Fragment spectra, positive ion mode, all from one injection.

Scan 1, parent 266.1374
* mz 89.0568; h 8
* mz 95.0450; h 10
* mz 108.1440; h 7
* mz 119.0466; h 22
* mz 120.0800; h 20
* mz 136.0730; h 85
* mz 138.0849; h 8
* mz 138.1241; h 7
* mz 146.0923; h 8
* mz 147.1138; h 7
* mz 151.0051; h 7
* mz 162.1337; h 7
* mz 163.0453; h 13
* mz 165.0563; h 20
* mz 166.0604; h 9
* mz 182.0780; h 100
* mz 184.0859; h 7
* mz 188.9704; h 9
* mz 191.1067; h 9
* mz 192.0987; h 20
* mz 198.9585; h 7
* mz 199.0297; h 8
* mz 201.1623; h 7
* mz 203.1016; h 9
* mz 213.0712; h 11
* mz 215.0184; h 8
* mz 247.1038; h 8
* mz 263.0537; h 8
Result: Precursor loses C6H10O4 to 120.0800. Fragments with one fitting formula: 120.0800 C8H10N+. No confident formula. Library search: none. Eluted at 128 s.

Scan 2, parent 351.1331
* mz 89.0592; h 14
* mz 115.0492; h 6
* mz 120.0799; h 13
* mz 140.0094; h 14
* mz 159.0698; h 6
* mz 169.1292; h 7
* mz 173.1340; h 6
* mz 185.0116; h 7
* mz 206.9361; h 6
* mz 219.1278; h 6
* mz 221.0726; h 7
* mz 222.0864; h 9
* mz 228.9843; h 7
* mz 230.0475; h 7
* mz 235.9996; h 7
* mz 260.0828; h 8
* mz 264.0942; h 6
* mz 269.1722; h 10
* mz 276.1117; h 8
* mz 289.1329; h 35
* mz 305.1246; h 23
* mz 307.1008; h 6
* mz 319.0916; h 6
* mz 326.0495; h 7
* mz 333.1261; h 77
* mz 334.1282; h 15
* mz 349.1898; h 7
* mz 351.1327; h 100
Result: Fragments with one fitting formula: 120.0799 C8H10N+, 115.0492 C4H7N2O2+, 89.0592 C4H9O2+. No confident formula. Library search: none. Eluted at 121 s.

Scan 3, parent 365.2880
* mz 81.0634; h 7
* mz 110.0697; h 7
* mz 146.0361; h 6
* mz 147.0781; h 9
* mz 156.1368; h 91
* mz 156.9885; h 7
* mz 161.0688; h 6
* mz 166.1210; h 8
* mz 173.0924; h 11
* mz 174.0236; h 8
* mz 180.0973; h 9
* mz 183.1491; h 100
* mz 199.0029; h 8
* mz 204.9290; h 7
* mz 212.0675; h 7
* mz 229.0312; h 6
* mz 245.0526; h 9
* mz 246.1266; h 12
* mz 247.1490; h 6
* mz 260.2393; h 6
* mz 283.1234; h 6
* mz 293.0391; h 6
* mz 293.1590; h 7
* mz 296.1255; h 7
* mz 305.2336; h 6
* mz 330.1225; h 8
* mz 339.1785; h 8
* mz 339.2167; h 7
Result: Ion formula probably C20H37N4O2+. This scan alone may not settle the call. Eluted at 90 s.

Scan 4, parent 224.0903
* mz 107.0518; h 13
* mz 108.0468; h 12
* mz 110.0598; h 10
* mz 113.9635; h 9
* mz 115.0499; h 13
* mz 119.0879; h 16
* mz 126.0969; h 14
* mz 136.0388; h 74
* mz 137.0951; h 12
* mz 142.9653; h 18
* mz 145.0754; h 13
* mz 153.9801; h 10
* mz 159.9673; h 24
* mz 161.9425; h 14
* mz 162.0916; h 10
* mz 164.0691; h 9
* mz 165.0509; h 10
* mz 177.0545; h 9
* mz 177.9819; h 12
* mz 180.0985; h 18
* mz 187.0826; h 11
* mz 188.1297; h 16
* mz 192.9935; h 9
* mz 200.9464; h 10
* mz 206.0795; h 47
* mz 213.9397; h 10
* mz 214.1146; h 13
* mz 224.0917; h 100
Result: Ion C11H14NO4+, likely [M+H]+ of C11H13NO4; structure open. Eluted at 139 s.

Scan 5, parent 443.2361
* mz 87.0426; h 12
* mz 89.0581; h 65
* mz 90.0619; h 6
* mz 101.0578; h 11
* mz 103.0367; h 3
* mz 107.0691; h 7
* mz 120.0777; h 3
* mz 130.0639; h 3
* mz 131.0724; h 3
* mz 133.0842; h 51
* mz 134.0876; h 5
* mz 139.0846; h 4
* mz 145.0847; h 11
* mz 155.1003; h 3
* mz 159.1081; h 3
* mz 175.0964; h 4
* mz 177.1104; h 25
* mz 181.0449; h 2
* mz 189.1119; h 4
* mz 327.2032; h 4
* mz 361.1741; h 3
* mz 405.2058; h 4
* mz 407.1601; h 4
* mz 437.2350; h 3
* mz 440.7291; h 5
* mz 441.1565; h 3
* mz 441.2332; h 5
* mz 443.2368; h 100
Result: Fragments with one fitting formula: 107.0691 C4H11O3+, 89.0581 C4H9O2+, 87.0426 C4H7O2+. Ranked ion formulas (unconfirmed): C21H35N2O8+, score 0.16. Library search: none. Eluted at 148 s.

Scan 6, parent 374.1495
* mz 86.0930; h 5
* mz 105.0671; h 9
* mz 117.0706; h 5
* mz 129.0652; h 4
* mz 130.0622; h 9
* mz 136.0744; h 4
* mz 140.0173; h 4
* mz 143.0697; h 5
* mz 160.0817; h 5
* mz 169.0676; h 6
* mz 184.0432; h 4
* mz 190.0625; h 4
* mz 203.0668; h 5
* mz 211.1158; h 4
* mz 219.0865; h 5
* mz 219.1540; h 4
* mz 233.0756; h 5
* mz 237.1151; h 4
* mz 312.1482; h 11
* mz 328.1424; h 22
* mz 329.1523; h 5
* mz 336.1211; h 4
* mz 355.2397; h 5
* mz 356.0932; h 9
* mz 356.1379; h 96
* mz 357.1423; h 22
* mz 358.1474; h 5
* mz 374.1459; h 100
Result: Precursor loses H2O to 356.1379, CH2O2 to 328.1424. No confident formula. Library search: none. Eluted at 163 s.

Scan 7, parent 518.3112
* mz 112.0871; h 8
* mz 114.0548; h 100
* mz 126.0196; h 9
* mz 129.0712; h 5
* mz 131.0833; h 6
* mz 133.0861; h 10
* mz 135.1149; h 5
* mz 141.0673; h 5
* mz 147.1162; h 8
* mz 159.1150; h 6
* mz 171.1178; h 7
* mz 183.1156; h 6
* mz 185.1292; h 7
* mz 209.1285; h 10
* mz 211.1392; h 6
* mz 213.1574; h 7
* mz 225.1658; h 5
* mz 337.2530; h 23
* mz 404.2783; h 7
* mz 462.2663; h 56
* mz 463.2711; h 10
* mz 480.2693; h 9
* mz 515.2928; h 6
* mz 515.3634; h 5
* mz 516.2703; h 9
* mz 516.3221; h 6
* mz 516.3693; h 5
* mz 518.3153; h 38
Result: Fragments with one fitting formula: 159.1150 C12H15+, 147.1162 C11H15+, 114.0548 C5H8NO2+. No confident formula. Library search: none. Eluted at 166 s.

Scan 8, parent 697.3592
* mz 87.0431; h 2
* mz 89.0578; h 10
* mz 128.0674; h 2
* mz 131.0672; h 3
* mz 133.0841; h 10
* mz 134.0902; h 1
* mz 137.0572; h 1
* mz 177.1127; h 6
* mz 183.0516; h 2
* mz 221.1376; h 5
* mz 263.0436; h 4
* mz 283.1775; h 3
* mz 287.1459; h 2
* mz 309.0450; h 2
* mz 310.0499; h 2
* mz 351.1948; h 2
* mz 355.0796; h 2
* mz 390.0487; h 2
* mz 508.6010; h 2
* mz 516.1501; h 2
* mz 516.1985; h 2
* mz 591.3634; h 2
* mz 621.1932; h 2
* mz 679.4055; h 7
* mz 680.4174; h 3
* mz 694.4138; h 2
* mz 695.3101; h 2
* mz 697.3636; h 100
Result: Ion formula probably C32H57O16+. Eluted at 139 s.

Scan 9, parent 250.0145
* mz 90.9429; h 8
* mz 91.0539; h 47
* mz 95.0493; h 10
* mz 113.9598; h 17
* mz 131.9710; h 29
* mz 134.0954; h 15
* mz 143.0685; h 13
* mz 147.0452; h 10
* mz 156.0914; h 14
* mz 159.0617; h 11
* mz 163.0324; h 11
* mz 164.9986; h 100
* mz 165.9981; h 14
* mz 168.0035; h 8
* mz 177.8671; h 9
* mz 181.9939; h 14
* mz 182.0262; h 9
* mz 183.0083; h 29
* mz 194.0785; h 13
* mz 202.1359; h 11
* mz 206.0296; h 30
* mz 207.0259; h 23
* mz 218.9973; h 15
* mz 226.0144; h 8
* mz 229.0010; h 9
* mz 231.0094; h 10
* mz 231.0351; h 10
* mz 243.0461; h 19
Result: Fragments with one fitting formula: 91.0539 C7H7+. No confident formula. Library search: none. Eluted at 103 s.

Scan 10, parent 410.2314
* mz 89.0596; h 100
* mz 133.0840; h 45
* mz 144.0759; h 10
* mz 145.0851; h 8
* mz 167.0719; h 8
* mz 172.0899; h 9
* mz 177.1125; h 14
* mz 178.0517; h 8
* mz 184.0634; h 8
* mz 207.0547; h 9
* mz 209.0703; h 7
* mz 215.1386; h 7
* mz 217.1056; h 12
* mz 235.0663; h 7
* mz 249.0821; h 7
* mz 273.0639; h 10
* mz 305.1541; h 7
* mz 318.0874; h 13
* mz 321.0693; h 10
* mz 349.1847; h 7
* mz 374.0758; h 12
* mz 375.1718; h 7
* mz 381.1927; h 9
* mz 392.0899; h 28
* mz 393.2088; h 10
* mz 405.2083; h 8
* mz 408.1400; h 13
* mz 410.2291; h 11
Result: Fragments with one fitting formula: 89.0596 C4H9O2+. Ranked ion formulas (unconfirmed): C17H36N3O6S+, score 0.19. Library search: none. Eluted at 145 s.

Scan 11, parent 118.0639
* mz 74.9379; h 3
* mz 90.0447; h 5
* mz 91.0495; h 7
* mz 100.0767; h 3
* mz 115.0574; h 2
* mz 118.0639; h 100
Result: Ion formula probably C8H8N+. Possibly formed in the source. Eluted at 148 s.

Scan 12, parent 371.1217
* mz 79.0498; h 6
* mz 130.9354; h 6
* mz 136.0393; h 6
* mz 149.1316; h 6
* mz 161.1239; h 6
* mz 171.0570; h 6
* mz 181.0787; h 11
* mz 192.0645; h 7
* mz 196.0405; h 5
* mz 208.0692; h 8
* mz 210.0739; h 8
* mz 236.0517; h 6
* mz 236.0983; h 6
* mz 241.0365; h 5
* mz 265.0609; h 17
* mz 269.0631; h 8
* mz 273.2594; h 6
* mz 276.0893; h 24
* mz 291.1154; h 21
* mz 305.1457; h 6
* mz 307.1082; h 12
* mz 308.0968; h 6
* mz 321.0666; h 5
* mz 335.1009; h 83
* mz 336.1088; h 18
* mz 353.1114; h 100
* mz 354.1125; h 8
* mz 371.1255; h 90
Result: Precursor loses H2O to 353.1114, 2 H2O to 335.1009. Fragments with one fitting formula: 149.1316 C11H17+. No confident formula. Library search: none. Eluted at 74 s.

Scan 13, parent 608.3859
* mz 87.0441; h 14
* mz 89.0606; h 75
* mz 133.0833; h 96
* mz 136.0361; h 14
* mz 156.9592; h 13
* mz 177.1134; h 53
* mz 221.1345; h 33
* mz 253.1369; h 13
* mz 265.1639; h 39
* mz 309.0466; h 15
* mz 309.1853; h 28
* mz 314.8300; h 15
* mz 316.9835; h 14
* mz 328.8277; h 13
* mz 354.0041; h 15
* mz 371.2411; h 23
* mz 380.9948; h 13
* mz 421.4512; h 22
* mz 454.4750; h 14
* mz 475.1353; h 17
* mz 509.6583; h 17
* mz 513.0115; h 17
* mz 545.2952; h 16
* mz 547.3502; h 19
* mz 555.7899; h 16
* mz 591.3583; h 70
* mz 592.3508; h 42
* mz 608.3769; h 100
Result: The ion is C26H58NO14+. This scan alone may not settle the call. Eluted at 123 s.

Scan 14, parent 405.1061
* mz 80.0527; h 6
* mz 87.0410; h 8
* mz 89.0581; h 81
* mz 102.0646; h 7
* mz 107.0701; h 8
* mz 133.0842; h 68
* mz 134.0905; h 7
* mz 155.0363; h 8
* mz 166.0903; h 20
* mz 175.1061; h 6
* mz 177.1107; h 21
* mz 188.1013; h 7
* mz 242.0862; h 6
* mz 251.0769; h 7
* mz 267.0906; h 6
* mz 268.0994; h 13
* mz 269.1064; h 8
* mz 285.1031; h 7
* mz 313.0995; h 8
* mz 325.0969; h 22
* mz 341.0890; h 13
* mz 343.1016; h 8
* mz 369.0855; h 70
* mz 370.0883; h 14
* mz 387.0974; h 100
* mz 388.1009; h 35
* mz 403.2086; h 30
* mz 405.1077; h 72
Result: Precursor loses 2 H2O to 369.0855, CH2O2 + H2O to 341.0890. Fragments with one fitting formula: 107.0701 C4H11O3+, 102.0646 C3H8N3O+, 89.0581 C4H9O2+. No confident formula. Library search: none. Eluted at 148 s.

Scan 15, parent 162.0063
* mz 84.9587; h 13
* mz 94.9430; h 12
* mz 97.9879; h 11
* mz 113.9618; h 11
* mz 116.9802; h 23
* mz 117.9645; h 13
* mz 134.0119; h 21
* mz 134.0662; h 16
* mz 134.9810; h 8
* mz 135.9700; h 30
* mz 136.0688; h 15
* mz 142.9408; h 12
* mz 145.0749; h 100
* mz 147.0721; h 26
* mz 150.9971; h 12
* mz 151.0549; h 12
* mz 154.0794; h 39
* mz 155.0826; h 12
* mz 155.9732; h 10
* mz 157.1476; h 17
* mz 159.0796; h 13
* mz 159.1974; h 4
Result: Precursor loses CO to 134.0119. No confident formula. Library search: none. Eluted at 85 s.

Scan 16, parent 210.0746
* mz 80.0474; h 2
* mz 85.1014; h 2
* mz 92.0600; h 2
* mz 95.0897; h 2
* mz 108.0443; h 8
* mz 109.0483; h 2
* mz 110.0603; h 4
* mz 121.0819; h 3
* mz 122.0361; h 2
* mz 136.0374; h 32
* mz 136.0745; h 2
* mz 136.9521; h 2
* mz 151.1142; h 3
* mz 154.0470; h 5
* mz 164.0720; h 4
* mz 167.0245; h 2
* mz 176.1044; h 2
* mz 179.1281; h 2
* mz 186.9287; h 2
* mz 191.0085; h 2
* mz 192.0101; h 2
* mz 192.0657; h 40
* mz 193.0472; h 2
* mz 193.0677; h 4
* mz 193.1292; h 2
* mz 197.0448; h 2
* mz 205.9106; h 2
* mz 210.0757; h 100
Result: Fragments with one fitting formula: 110.0603 C6H8NO+, 108.0443 C6H6NO+. No confident formula. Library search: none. Eluted at 64 s.

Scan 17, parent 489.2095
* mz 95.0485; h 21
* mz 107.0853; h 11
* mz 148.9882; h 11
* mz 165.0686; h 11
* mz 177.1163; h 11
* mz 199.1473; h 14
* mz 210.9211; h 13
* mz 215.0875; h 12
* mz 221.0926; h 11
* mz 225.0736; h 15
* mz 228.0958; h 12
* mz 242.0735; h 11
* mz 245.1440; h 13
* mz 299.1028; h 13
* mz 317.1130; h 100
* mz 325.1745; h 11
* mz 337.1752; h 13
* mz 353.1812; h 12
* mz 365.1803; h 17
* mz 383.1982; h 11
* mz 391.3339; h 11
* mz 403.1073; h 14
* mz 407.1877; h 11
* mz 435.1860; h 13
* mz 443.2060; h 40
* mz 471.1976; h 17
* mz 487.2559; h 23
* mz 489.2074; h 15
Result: Precursor loses H2O to 471.1976. Fragments with one fitting formula: 107.0853 C8H11+. No confident formula. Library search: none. Eluted at 117 s.

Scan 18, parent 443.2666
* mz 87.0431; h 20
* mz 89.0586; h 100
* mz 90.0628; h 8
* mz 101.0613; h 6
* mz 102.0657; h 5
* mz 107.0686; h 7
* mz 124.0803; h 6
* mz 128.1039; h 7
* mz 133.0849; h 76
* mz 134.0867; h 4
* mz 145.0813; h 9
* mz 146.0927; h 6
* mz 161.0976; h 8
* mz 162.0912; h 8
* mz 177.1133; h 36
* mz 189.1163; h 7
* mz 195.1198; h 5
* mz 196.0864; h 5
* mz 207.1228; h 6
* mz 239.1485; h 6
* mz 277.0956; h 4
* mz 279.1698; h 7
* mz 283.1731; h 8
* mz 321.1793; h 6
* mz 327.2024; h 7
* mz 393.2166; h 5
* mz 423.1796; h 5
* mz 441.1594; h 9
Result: Fragments with one fitting formula: 107.0686 C4H11O3+, 89.0586 C4H9O2+, 87.0431 C4H7O2+. No confident formula. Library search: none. Eluted at 149 s.

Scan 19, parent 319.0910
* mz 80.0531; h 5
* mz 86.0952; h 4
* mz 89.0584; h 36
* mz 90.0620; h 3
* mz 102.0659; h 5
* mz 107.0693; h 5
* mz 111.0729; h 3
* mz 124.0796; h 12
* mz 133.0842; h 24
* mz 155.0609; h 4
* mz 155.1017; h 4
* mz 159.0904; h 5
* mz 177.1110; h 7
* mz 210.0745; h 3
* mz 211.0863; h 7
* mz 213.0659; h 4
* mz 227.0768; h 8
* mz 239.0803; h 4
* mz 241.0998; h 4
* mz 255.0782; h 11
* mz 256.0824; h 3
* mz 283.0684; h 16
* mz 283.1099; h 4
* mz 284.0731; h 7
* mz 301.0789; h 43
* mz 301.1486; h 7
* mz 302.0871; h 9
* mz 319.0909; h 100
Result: Ion C15H15N2O6+, likely [M+H]+ of C15H14N2O6; structure open. (p = 0.76). Eluted at 139 s.
Assigned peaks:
319.0909 precursor
302.0871 C15H14N2O5+•
301.0789 C15H13N2O5+ (H2O lost)
283.0684 C15H11N2O4+ (2 H2O lost)
239.0803 C14H11N2O2+ (CH4O4 lost)
211.0863 C13H11N2O+
210.0745 C10H12NO4+
159.0904 C10H11N2+
89.0584 C4H9O2+

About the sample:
Sample origin: Homo sapiens
Instrument: maXis
Preparation in this study: Fecal swabs extracted in 90% ethanol with sonication, dried and resuspended; reverse-phase C18 UHPLC with water/acetonitrile and 0.1% formic acid, Bruker Impact HD qTOF, data-dependent MS/MS.
Material: feces (swab extract)
Extract: 90% ethanol
Dataset: AMG 500 09202016
